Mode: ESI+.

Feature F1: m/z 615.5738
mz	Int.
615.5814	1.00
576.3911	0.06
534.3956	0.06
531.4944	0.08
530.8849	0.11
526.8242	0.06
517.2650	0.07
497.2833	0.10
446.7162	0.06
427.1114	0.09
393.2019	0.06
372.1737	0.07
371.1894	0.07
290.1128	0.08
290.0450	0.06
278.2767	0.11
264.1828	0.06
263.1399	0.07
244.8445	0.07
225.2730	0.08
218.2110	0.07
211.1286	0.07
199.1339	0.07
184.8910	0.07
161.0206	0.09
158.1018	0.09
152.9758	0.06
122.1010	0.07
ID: Ion formula C38H76N2NaO2+; adduct and structure open. This ion alone may not settle the call. Eluted at 606 s.

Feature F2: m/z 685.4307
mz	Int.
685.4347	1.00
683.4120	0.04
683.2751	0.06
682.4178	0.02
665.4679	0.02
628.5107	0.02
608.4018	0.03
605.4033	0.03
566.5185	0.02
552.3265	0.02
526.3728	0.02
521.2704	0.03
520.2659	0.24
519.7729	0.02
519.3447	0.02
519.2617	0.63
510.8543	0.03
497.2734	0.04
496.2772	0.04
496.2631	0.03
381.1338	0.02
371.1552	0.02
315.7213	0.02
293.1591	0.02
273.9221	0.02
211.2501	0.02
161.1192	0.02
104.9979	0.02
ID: Candidate ion formulas, none certain: C40H61O9+, score 0.12. Eluted at 601 s.

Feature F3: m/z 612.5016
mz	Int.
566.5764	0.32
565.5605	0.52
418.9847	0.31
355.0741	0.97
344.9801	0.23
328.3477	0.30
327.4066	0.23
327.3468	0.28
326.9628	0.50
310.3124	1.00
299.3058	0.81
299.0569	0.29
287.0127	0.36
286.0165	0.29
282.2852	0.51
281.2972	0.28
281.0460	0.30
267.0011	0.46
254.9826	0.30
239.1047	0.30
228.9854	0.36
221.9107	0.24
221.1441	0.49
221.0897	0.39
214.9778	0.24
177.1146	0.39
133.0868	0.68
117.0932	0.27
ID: Ion formula probably C32H70NO9+. Much of the strong signal is not assigned to this ion. Eluted at 577 s.

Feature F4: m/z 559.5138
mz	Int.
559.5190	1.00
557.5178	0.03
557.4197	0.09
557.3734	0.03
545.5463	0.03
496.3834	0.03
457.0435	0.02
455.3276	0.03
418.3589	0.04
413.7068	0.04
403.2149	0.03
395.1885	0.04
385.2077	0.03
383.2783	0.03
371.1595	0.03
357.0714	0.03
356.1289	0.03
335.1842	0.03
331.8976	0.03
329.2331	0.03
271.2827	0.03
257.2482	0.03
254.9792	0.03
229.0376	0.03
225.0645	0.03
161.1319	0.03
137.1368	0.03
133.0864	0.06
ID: Ion formula C34H68N2NaO2+; adduct and structure open. This ion alone may not settle the call. Eluted at 593 s.

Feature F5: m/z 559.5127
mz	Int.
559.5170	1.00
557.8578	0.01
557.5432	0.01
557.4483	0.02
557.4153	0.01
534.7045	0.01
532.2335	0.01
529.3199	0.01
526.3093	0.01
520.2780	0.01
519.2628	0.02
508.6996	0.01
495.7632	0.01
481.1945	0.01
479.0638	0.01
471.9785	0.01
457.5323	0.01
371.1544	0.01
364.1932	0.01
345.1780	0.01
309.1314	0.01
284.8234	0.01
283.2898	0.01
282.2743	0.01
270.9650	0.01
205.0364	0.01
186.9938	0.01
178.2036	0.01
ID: Ion formula C34H68N2NaO2+; adduct and structure open. This ion alone may not settle the call. Eluted at 601 s.

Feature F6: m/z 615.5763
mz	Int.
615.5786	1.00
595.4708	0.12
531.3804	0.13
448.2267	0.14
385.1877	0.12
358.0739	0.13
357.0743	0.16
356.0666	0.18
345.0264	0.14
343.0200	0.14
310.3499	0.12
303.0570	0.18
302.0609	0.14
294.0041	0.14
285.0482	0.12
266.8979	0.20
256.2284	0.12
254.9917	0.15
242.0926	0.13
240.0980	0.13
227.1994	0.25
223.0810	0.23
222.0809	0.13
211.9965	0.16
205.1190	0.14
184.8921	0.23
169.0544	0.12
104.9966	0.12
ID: Ion formula probably C38H76N2NaO2+. This ion alone may not settle the call. Much of the strong signal is not assigned to this ion. Eluted at 585 s.

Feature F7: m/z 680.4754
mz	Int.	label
666.5327	0.06
665.4661	0.11
664.4561	0.32
663.4548	0.65	C42H64O4P+ loss of NH3
609.3952	0.12
608.3954	0.38
607.3925	0.90	C38H56O4P+ loss of C4H11N
605.7683	0.05
602.4790	0.07
601.4669	0.07
553.3478	0.12	C34H50O4P+
552.3361	0.65
551.3295	0.71	C34H48O4P+
519.2658	0.24
498.2720	0.06	C29H41NO4P+
497.2703	0.11
496.2726	0.37
495.2666	1.00	C30H40O4P+
440.2109	0.09
439.2050	0.20	C26H32O4P+
429.0784	0.05
410.2233	0.06
355.8772	0.06
271.0270	0.05
258.1737	0.05
207.1116	0.06
143.1105	0.06
133.1031	0.05
ID: Ion formula probably C42H67NO4P+. Eluted at 613 s.

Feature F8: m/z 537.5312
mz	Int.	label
537.5382	0.08	C34H69N2O2+ (precursor)
535.4077	0.06
535.3571	0.06
534.3683	0.06
460.4458	0.05	C31H58NO+ loss of C3H11NO
379.8673	0.05
371.1635	0.09
327.3287	0.05	C21H43O2+
327.2332	0.07
300.3593	0.06
300.3107	0.06
299.3075	0.39	C18H39N2O+
283.2882	0.20
282.2803	1.00	C18H36NO+
281.2962	0.22	C18H37N2+
280.2840	0.06
261.3303	0.06
255.2552	0.07
199.1761	0.05
184.8934	0.06
177.1088	0.06
161.0183	0.05
153.8379	0.06
150.0534	0.06
133.0884	0.10
132.0727	0.07
109.0982	0.06
57.9045	0.06
ID: Tentatively N-[2-(hexadecanoylamino)ethyl]hexadecanamide, CCCCCCCCCCCCCCCC(=O)NCCNC(=O)CCCCCCCCCCCCCCC or a related isomer (C34H68N2O2, [M+H]+). A better scan would help confirm this. Eluted at 595 s.
Chance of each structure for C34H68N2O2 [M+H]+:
- 70% N-[2-(hexadecanoylamino)ethyl]hexadecanamide, CCCCCCCCCCCCCCCC(=O)NCCNC(=O)CCCCCCCCCCCCCCC
- 30% other

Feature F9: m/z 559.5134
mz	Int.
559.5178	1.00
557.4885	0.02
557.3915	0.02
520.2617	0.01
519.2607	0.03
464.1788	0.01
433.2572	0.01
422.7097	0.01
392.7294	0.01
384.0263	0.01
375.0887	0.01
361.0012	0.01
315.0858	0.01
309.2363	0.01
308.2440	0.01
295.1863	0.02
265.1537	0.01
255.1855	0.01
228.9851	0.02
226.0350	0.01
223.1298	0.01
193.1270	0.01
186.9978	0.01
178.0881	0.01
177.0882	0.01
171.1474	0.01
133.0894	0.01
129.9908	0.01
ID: Ion formula C34H68N2NaO2+; adduct and structure open. This ion alone may not settle the call. Eluted at 599 s.

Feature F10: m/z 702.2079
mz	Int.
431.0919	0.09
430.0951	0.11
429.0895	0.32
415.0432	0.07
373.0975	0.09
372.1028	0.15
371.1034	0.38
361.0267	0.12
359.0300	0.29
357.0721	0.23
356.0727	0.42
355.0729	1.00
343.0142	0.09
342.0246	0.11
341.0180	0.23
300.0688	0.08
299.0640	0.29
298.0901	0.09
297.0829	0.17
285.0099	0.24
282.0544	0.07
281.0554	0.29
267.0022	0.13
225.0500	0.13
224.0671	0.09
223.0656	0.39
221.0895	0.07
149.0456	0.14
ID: Reads as siloxane background ion. Eluted at 614 s.

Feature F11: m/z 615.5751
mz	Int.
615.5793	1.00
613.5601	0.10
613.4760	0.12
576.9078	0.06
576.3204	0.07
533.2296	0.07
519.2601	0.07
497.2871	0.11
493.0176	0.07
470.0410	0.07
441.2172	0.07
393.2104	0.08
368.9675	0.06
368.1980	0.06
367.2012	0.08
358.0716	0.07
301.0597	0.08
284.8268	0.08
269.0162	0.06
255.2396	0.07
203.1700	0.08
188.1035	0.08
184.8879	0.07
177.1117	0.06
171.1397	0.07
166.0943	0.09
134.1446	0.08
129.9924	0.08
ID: Ion formula probably C38H76N2NaO2+. This ion alone may not settle the call. Eluted at 603 s.

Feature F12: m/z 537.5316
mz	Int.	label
537.5345	0.09	C34H69N2O2+ (precursor)
535.4270	0.15
521.2353	0.10
497.8820	0.11
469.3558	0.09
437.2358	0.11
372.1600	0.11
371.1714	0.09
369.1509	0.10
324.1510	0.09
322.9171	0.08
311.2959	0.09	C20H39O2+
300.3118	0.35
299.3048	0.62	C18H39N2O+
285.1458	0.11
283.2857	0.41
282.2818	1.00	C18H36NO+
281.2971	0.47	C18H37N2+
281.0681	0.12
255.2428	0.12	C15H31N2O+
211.2012	0.11
199.1708	0.09	C12H23O2+
197.1553	0.11	C12H21O2+
191.1512	0.09
180.0934	0.09
177.1302	0.09
91.8655	0.10
80.9122	0.11
ID: Tentatively N-[2-(hexadecanoylamino)ethyl]hexadecanamide, CCCCCCCCCCCCCCCC(=O)NCCNC(=O)CCCCCCCCCCCCCCC or a related isomer (C34H68N2O2, [M+H]+). A better scan would help confirm this. Eluted at 594 s.
Chance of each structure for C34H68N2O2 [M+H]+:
- 70% N-[2-(hexadecanoylamino)ethyl]hexadecanamide, CCCCCCCCCCCCCCCC(=O)NCCNC(=O)CCCCCCCCCCCCCCC
- 30% other

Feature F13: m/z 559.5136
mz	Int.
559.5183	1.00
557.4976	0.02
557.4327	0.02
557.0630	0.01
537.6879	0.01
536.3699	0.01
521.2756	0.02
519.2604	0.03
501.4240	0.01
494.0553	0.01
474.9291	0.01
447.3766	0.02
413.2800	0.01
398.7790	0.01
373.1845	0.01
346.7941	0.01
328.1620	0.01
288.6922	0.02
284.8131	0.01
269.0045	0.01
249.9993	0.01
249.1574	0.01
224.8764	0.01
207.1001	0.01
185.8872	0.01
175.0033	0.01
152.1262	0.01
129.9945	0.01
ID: Ion formula C34H68N2NaO2+; adduct and structure open. This ion alone may not settle the call. Eluted at 600 s.

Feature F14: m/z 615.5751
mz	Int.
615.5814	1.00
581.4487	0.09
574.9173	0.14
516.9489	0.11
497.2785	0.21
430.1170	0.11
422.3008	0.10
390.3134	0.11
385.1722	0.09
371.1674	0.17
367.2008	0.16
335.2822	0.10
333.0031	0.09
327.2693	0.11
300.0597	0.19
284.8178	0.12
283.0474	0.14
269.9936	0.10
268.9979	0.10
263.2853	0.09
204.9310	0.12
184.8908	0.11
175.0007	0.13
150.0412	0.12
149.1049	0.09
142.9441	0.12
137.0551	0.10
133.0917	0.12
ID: Ion formula C38H76N2NaO2+; adduct and structure open. This ion alone may not settle the call. Much of the strong signal is not assigned to this ion. Eluted at 604 s.

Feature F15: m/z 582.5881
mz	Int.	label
539.5508	0.04	C34H71N2O2+ loss of C2H5N
538.5386	0.19
537.5363	0.31	C34H69N2O2+ loss of C2H7N
519.2625	0.08
309.3203	0.04
300.3125	0.12
299.3071	0.51	C18H39N2O+
284.2848	0.04
283.2869	0.22
282.2818	1.00	C18H36NO+
281.2982	0.30	C18H37N2+
280.8406	0.03
280.7473	0.03
280.2777	0.03
184.8823	0.03
104.9919	0.05
ID: [M+NH4]+ of C36H72N2O2; probably N-[2-(hexadecanoylamino)ethyl]octadecanamide, CCCCCCCCCCCCCCCCCC(=O)NCCNC(=O)CCCCCCCCCCCCCCC or a near isomer. Eluted at 603 s.
Chance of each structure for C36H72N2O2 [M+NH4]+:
- 71% N-[2-(hexadecanoylamino)ethyl]octadecanamide, CCCCCCCCCCCCCCCCCC(=O)NCCNC(=O)CCCCCCCCCCCCCCC
- 29% other

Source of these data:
Mass spectrometer: impact
Study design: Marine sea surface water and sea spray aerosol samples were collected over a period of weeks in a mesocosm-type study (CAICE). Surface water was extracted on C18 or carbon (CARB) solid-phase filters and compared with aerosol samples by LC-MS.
Method: injection 20 uL
Material: sea surface water
Extract: carbon solid-phase filter
Project: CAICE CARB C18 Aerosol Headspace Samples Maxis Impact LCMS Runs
